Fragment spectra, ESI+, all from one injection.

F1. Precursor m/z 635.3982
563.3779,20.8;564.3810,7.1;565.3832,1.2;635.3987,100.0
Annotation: Ion C30H60NaO12+, likely [M+Na]+ of C30H60O12; structure open. Another ion of the same compound would help confirm this. Retention time: 350 s.
Peaks: m/z 563.3779 C27H56NaO10+ (C3H4O2 lost) | m/z 635.3987 C30H60NaO12+ precursor

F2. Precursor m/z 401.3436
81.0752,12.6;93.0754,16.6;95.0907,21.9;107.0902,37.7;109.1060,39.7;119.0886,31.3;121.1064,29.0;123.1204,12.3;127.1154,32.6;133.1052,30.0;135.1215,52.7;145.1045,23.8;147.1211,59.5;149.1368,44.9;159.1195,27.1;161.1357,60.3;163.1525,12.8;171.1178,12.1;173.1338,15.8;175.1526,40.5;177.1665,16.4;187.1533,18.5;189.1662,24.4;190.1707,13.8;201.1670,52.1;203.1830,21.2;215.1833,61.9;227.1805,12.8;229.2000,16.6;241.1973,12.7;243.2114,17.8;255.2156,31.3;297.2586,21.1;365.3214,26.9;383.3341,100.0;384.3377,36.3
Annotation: Composition C27H45O2+; not identified further. A better scan would help confirm this. Much of the strong signal is not assigned to this ion. Retention time: 353 s.

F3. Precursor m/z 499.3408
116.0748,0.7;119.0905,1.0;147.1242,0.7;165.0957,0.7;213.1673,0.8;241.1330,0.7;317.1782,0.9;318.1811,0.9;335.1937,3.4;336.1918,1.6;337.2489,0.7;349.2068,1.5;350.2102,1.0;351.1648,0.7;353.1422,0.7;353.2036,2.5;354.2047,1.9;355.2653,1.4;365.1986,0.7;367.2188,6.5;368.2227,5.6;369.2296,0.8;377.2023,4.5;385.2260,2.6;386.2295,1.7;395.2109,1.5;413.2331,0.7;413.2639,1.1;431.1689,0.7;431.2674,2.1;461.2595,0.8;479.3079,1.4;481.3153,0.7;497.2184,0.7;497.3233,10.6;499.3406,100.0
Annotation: Tentative composition C29H48NaO5+. A better scan would help confirm this. Retention time: 357 s.

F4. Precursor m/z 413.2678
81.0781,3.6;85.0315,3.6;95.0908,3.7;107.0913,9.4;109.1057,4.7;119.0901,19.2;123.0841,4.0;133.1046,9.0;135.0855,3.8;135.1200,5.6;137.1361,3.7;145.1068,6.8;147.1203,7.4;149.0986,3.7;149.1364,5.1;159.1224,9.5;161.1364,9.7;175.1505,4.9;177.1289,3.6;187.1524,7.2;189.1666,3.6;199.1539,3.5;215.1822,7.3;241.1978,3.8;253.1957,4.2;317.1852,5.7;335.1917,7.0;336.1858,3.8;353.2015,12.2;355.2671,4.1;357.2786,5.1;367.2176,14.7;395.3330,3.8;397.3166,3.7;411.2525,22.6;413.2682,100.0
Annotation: Ion C24H38NaO4+, likely [M+Na]+ of C24H38O4; structure open. Retention time: 360 s.

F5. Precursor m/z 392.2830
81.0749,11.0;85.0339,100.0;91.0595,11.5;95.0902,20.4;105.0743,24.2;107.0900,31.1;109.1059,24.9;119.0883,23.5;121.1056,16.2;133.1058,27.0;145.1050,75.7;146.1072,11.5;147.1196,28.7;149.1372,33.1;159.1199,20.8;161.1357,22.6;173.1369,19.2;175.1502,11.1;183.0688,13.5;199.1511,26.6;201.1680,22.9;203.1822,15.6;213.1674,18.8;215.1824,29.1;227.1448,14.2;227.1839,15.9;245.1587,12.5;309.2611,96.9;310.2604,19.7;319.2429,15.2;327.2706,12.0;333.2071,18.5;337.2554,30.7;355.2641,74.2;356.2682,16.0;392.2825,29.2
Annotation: Tentative composition C23H38NO4+. A better scan would help confirm this. Much of the strong signal is not assigned to this ion. Retention time: 362 s.

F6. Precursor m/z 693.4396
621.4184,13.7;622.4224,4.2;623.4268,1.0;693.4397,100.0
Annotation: Tentative composition C33H66NaO13+. Another ion of the same compound would help confirm this. Retention time: 364 s.

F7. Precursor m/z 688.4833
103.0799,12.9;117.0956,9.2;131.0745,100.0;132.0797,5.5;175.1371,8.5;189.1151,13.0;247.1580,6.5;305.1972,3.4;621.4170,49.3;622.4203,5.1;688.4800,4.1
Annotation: Tentative composition C33H70NO13+. A better scan would help confirm this. Retention time: 365 s.
Peaks: m/z 189.1151 C12H15NO+•

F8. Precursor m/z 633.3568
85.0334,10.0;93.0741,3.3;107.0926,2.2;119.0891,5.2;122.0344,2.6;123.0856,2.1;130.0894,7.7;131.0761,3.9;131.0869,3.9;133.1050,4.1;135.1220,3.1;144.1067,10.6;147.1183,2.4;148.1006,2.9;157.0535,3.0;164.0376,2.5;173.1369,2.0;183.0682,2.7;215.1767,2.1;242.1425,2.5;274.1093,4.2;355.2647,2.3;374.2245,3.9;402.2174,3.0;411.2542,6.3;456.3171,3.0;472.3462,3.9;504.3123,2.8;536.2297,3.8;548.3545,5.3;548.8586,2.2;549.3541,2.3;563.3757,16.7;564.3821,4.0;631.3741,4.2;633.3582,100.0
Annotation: No annotation. Retention time: 365 s.

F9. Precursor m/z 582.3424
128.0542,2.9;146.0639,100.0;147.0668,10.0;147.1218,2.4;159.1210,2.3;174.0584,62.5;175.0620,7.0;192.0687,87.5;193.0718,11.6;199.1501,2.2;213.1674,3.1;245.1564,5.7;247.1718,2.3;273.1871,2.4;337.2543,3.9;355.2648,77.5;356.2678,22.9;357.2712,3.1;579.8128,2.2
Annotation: Composition C34H48NO7+; not identified further. A better scan would help confirm this. Much of the strong signal is not assigned to this ion. Retention time: 377 s.

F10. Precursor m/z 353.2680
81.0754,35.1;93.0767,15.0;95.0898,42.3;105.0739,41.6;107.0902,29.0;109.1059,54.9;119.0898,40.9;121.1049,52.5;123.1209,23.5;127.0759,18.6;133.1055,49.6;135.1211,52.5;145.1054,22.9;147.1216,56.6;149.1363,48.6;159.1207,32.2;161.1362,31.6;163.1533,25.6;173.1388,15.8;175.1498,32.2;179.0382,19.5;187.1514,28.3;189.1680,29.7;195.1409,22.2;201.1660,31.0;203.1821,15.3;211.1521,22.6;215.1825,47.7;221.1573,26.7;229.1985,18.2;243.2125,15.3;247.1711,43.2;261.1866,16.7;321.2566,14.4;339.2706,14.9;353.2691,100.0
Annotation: Tentative composition C21H37O4+. Much of the strong signal is not assigned to this ion. Retention time: 382 s.

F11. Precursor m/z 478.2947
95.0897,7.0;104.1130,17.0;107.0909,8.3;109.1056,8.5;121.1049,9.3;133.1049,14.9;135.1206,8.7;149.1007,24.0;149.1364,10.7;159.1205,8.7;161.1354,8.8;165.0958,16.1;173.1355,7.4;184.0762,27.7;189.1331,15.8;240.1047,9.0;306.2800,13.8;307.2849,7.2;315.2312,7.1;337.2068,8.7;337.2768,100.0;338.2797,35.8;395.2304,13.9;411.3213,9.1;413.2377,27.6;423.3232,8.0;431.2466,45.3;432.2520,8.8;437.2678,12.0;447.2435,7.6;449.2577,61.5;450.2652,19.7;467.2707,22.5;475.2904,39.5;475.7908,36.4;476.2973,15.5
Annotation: Tentative composition C23H45NO7P+. Retention time: 384 s.

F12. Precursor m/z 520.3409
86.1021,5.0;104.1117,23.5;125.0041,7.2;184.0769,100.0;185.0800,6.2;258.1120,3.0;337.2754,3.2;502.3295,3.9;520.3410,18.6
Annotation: Ion C26H51NO7P+, likely [M+H]+ of C26H50NO7P; structure open. Class: Glycerophospholipids. Retention time: 387 s.
Peaks: m/z 184.0769 C12H10NO+ | m/z 520.3410 C26H51NO7P+ precursor

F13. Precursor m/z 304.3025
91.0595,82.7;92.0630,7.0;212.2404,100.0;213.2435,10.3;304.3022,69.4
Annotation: Composition C21H38N+; not identified further. A better scan would help confirm this. Much of the strong signal is not assigned to this ion. Retention time: 387 s.

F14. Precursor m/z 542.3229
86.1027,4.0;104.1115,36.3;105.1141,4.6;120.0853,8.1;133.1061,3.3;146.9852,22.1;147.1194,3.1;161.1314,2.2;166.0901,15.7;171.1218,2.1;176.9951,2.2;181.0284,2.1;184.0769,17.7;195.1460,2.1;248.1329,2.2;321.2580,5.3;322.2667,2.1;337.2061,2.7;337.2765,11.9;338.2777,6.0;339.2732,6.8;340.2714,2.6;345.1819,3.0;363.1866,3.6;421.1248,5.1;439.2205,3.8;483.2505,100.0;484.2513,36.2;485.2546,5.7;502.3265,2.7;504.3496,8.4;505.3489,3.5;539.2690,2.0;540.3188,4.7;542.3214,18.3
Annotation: A weak lead: LPC 18:2, C26H50NO7P, [M+Na]+. A better scan would help confirm this. Retention time: 388 s.
Peaks: m/z 146.9852 C4H4O4P+ | m/z 184.0769 C12H10NO+ | m/z 337.2765 C21H37O3+ | m/z 483.2505 C23H41NaO7P+ (C3H9N lost)

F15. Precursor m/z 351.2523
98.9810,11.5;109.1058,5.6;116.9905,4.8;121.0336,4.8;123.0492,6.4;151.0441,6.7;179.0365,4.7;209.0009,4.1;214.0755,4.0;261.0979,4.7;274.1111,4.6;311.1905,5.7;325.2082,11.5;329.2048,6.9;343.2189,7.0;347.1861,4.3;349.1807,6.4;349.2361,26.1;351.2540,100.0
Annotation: Composition C19H36NaO4+; not identified further. Another ion of the same compound would help confirm this. Retention time: 393 s.

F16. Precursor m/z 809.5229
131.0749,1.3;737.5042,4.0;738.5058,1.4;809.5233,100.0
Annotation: Tentative composition C39H78NaO15+. Another ion of the same compound would help confirm this. Retention time: 397 s.
Peaks: m/z 737.5042 C36H74NaO13+ (C3H4O2 lost) | m/z 809.5233 C39H78NaO15+ precursor

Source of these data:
Organism: Mus musculus
Instrument: impact
Health: Chagas disease (infected)
Treatment: Trypanosoma cruzi infection (CL+Luc)
Time: day 90 post-infection
Method: LC-MS C18 positive ESI, maXis Impact
Extract: 50% methanol
Infection phase: post
Latitude and longitude as deposited: 32.84 N, 117.26 W
Material: feces
Tags: Chagas, fecal, Trypanosoma cruzi
Repository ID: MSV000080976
